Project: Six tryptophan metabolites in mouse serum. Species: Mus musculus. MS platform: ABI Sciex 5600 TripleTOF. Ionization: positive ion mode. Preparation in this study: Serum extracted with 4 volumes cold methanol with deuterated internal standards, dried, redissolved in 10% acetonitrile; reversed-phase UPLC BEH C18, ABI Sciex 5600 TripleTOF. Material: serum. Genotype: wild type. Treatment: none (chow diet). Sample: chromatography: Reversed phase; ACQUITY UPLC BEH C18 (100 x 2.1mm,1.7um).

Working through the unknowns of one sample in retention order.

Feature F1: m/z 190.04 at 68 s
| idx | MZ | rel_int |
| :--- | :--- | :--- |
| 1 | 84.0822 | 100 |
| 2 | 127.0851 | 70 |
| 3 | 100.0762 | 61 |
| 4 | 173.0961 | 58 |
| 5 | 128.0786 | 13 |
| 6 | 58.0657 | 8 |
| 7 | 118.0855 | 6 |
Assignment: Reads as inorganic or metal-containing ion. A better scan would help confirm this.

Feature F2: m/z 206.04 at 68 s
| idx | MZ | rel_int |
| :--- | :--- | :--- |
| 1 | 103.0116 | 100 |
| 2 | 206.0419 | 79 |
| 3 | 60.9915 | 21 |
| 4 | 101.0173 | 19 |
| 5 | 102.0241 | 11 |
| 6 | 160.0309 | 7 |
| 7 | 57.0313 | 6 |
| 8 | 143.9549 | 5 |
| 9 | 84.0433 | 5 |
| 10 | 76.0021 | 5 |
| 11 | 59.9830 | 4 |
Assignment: Reads as inorganic or metal-containing ion. A better scan would help confirm this.

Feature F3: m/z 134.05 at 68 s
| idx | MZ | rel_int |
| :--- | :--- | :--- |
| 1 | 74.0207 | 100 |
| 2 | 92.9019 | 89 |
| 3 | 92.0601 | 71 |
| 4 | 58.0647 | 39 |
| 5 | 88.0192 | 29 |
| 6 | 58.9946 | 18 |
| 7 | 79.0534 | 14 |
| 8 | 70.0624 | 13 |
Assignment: Reads as inorganic or metal-containing ion. A better scan would help confirm this.

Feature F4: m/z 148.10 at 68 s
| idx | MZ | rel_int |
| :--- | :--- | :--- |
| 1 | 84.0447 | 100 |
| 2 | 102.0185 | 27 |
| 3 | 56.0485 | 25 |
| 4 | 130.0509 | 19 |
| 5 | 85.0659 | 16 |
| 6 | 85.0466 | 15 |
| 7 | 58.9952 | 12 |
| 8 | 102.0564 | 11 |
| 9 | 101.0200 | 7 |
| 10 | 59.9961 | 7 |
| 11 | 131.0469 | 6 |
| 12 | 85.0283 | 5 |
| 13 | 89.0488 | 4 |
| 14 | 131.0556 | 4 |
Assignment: Reads as inorganic or metal-containing ion. A better scan would help confirm this.

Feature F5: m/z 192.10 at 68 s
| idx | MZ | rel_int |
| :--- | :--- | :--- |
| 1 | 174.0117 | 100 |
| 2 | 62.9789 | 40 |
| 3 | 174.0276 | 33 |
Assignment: Reads as inorganic or metal-containing ion. A better scan would help confirm this.

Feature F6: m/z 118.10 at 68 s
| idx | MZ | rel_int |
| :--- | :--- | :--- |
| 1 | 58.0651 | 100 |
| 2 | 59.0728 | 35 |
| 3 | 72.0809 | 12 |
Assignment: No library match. Formula: undetermined.

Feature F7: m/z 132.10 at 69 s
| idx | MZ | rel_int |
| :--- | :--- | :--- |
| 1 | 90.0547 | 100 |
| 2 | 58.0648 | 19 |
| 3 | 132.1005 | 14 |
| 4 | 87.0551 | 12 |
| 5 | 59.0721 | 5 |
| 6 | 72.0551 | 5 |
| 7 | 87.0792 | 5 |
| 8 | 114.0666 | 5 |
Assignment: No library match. Formula: undetermined. By mass alone: 90.0547 C3H8NO2+, 87.0551 C3H7N2O+, 58.0648 C3H8N+.

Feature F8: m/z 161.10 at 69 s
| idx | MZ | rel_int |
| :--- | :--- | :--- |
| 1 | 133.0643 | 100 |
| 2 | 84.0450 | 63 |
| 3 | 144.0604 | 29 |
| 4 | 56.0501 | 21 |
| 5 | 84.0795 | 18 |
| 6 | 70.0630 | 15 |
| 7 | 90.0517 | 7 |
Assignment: Reads as inorganic or metal-containing ion. A better scan would help confirm this.
